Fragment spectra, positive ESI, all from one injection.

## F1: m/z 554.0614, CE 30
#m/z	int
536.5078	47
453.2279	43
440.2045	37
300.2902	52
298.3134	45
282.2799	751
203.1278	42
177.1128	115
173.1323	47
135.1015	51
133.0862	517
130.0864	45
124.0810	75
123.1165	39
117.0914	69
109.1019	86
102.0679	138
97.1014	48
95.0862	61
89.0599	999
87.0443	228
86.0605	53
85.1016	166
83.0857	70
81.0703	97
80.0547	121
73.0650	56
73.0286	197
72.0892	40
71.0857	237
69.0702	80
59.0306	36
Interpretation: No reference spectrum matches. No confident formula. Fragments with one fitting formula: 133.0862 C6H13O3+, 117.0914 C6H13O2+, 109.1019 C8H13+, 95.0862 C7H11+, 89.0599 C4H9O2+, 87.0443 C4H7O2+, 86.0605 C4H8NO+, 85.1016 C6H13+, 83.0857 C6H11+, 81.0703 C6H9+, 73.0650 C4H9O+, 73.0286 C3H5O2+, 71.0857 C5H11+, 69.0702 C5H9+. Possible markers: 133.0862 (polyethylene glycol unit), 89.0599 (polyethylene glycol unit). The spectrum may be mixed. Observed at 6.6 min.

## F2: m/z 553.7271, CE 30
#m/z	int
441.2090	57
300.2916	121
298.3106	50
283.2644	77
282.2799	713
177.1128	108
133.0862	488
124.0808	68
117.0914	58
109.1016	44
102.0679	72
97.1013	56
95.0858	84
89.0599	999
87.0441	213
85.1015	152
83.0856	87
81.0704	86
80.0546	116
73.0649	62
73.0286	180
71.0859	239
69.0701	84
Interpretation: Reads as multiply charged ion. Another ion of the same compound would help confirm this. The spectrum may be mixed. Observed at 6.6 min.

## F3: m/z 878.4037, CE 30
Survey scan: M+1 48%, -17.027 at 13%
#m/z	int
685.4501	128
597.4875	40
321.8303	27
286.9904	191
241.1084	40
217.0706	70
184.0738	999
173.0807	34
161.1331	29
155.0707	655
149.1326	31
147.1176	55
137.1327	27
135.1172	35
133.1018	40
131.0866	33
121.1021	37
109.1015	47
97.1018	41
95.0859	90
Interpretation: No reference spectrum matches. No confident formula. Fragments with one fitting formula: 155.0707 C8H11O3+, 147.1176 C11H15+, 95.0859 C7H11+. Observed at 6.6 min.

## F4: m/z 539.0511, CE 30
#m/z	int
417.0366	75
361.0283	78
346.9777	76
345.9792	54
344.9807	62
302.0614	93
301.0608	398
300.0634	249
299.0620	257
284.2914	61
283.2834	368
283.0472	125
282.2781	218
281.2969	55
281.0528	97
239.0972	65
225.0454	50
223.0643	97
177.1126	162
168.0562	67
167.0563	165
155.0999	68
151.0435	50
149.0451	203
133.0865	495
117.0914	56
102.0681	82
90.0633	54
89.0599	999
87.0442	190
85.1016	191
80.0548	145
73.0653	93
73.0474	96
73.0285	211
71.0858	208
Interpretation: Reads as multiply charged ion. Another ion of the same compound would help confirm this. The spectrum may be mixed. Observed at 6.6 min.

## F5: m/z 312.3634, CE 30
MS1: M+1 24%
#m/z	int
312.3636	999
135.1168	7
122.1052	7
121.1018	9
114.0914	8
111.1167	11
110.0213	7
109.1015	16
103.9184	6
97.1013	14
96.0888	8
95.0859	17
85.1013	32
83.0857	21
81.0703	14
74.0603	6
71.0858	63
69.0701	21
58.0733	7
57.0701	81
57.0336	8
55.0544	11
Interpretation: Ion formula probably C21H46N+. Observed at 6.7 min.
Peak assignments: 55.0544 C4H7+ | 57.0701 C4H9+ | 69.0701 C5H9+ | 71.0858 C5H11+ | 83.0857 C6H11+ | 85.1013 C6H13+ | 97.1013 C7H13+ | 111.1167 C8H15+ | 312.3636 C21H46N+ (precursor)

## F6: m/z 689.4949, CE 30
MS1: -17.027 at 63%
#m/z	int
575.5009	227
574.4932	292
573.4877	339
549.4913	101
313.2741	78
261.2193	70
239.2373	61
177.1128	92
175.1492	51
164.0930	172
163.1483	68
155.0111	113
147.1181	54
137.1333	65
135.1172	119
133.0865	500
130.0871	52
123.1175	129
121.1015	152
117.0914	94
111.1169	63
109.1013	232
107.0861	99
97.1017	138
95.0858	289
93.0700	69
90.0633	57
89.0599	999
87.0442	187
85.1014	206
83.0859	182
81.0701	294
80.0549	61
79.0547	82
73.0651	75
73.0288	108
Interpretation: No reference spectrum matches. No confident formula. Fragments with one fitting formula: 163.1483 C12H19+, 137.1333 C10H17+, 135.1172 C10H15+, 133.0865 C6H13O3+, 130.0871 C6H12NO2+, 123.1175 C9H15+, 121.1015 C9H13+, 117.0914 C6H13O2+, 111.1169 C8H15+, 109.1013 C8H13+, 107.0861 C8H11+, 97.1017 C7H13+, 95.0858 C7H11+, 93.0700 C7H9+, 89.0599 C4H9O2+, 87.0442 C4H7O2+, 85.1014 C6H13+, 83.0859 C6H11+, 81.0701 C6H9+, 79.0547 C6H7+, 73.0651 C4H9O+, 73.0288 C3H5O2+. Possible markers: 133.0865 (polyethylene glycol unit), 89.0599 (polyethylene glycol unit). Observed at 6.7 min.

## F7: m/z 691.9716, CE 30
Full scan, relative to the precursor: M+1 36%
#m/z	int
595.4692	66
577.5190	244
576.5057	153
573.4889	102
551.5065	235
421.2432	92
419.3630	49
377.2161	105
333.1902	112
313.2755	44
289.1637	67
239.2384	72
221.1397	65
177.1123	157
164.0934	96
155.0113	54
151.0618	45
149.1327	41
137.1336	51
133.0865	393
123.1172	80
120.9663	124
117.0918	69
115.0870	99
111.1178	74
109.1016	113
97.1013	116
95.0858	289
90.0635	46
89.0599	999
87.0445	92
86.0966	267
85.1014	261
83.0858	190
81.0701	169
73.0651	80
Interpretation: Reads as multiply charged ion. Another ion of the same compound would help confirm this. Observed at 6.8 min.

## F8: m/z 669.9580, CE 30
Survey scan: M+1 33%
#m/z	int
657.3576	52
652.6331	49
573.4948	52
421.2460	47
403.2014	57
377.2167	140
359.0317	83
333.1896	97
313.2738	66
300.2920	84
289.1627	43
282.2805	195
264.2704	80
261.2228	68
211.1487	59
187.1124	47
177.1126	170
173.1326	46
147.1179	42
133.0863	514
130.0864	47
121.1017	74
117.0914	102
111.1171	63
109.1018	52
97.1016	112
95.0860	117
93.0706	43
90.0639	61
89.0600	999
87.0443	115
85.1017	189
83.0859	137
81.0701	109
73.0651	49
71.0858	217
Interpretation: Reads as multiply charged ion. Another ion of the same compound would help confirm this. Observed at 6.8 min.

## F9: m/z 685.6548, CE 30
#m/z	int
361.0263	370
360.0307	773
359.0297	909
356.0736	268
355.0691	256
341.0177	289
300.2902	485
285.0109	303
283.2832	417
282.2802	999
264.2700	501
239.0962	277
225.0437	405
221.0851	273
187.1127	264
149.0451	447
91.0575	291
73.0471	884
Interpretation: Reads as siloxane background ion. The spectrum may be mixed. Observed at 6.9 min.

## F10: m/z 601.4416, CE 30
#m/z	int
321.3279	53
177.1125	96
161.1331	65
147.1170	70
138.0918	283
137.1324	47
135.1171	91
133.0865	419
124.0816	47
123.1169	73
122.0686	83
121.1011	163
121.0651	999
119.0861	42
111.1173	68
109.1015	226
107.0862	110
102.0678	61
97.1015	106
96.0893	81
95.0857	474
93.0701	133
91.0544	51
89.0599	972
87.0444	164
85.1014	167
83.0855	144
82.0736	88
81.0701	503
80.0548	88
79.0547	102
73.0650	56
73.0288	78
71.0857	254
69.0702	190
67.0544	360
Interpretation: Reads as multiply charged ion. Another ion of the same compound would help confirm this. The spectrum may be mixed. Observed at 6.9 min.

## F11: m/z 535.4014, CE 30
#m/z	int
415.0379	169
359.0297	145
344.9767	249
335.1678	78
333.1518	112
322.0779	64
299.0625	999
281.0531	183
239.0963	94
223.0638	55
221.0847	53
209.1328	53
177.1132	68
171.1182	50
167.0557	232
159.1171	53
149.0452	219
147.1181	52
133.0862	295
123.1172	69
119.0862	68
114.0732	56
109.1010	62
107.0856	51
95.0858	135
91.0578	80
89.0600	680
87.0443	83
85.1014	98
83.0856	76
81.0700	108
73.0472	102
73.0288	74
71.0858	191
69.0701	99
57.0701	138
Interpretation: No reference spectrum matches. No confident formula. Fragments with one fitting formula: 159.1171 C12H15+, 149.0452 C5H9O5+, 133.0862 C6H13O3+, 123.1172 C9H15+, 119.0862 C9H11+, 107.0856 C8H11+, 95.0858 C7H11+, 89.0600 C4H9O2+, 87.0443 C4H7O2+, 85.1014 C6H13+, 83.0856 C6H11+, 81.0700 C6H9+, 73.0288 C3H5O2+, 71.0858 C5H11+, 69.0701 C5H9+, 57.0701 C4H9+. Possible markers: 133.0862 (polyethylene glycol unit), 89.0600 (polyethylene glycol unit). The spectrum may be mixed. Observed at 7.1 min.

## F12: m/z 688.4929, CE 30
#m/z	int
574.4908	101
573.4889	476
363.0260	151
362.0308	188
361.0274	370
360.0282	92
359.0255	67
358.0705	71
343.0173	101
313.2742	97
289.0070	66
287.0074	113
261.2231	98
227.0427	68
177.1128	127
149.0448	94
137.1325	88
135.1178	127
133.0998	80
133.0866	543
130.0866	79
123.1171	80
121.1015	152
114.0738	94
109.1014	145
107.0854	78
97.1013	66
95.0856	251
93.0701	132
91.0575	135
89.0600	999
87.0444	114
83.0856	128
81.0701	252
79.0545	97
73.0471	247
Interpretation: Ion formula probably C37H71NO8P+. Class: Glycerophospholipids. The spectrum may be mixed. Observed at 7.1 min.
Peak assignments: 79.0545 C6H7+ | 81.0701 C6H9+ | 83.0856 C6H11+ | 87.0444 C4H7O2+ | 93.0701 C7H9+ | 95.0856 C7H11+ | 97.1013 C7H13+ | 107.0854 C8H11+ | 109.1014 C8H13+ | 121.1015 C9H13+ | 123.1171 C9H15+ | 135.1178 C10H15+ | 137.1325 C10H17+ | 149.0448 C5H9O5+ | 261.2231 C18H29O+ | 313.2742 C19H37O3+

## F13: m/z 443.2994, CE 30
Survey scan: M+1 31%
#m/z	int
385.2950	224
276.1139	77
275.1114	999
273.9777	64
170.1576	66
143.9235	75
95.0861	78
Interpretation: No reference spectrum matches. Formula candidates: C22H44NaO7+ 0.31. Fragments with one fitting formula: 95.0861 C7H11+. Observed at 7.1 min.

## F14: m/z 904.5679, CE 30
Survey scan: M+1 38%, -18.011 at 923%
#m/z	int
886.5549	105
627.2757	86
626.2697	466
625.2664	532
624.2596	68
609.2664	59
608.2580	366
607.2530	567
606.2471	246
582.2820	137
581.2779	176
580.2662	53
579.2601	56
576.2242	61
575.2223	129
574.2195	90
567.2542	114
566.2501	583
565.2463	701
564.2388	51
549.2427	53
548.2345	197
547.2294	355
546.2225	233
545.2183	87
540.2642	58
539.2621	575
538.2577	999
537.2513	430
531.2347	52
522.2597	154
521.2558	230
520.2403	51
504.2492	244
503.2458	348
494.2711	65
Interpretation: Ion formula probably C55H75N4O7+. The selected precursor is its M+1 isotope peak. Observed at 7.1 min.

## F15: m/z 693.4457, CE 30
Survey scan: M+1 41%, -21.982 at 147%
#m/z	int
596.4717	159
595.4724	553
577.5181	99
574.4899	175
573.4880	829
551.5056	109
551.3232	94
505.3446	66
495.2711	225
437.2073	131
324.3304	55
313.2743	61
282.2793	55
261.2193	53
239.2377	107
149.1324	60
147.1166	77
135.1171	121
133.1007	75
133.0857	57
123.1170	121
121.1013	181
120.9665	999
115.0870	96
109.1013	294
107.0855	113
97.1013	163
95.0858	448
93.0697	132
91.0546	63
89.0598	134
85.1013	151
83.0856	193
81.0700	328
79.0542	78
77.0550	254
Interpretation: Ion formula C37H67NaO8P+; adduct and structure open. Class: Glycerophospholipids. Observed at 7.1 min.
Peak assignments: 79.0542 C6H7+ | 81.0700 C6H9+ | 83.0856 C6H11+ | 85.1013 C6H13+ | 91.0546 C7H7+ | 93.0697 C7H9+ | 95.0858 C7H11+ | 97.1013 C7H13+ | 107.0855 C8H11+ | 109.1013 C8H13+ | 121.1013 C9H13+ | 123.1170 C9H15+ | 133.1007 C10H13+ | 135.1171 C10H15+ | 147.1166 C11H15+ | 149.1324 C11H17+ | 239.2377 C16H31O+ | 261.2193 C16H30NaO+ | 313.2743 C19H37O3+ | 437.2073 C21H35NaO6P+ | 551.5056 C35H67O4+ (C2NaO4P lost) | 573.4880 C35H66NaO4+ (C2HO4P lost) | 595.4724 C37H64NaO4+ (H3PO4 lost)

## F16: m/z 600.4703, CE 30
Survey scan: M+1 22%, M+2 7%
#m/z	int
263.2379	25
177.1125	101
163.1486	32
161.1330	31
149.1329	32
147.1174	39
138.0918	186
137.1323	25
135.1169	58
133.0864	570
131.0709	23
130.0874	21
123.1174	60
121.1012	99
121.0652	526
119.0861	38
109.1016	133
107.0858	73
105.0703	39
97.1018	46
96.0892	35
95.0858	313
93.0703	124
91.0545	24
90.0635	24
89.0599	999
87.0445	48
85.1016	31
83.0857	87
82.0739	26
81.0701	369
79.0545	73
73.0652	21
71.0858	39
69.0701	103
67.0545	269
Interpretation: Likely Polidocanol, CCCCCCCCCCCCOCCOCCOCCOCCOCCOCCOCCOCCOCCO or a close isomer (C30H62O10, [M+NH4]+). Observed at 7.2 min.
Peak assignments: 67.0545 C5H7+ | 69.0701 C5H9+ | 79.0545 C6H7+ | 81.0701 C6H9+ | 83.0857 C6H11+ | 87.0445 C4H7O2+ | 89.0599 C4H9O2+ | 93.0703 C7H9+ | 95.0858 C7H11+ | 97.1018 C7H13+ | 107.0858 C8H11+ | 109.1016 C8H13+ | 121.0652 C8H9O+ | 121.1012 C9H13+ | 123.1174 C9H15+ | 133.0864 C6H13O3+ | 135.1169 C10H15+ | 177.1125 C8H17O4+
Candidates for C30H62O10 [M+NH4]+, with the chance of each: Polidocanol, CCCCCCCCCCCCOCCOCCOCCOCCOCCOCCOCCOCCOCCO, p=0.46 | not listed, p=0.54

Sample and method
Source: Acinetobacter johnsonii
MS platform: Thermo Orbitrap Exploris 120
Treatment: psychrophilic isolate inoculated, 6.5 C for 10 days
Material: sterilized milk culture
Group: psychrophile
Method: positive ion mode
Strain: isolate F22
Sample: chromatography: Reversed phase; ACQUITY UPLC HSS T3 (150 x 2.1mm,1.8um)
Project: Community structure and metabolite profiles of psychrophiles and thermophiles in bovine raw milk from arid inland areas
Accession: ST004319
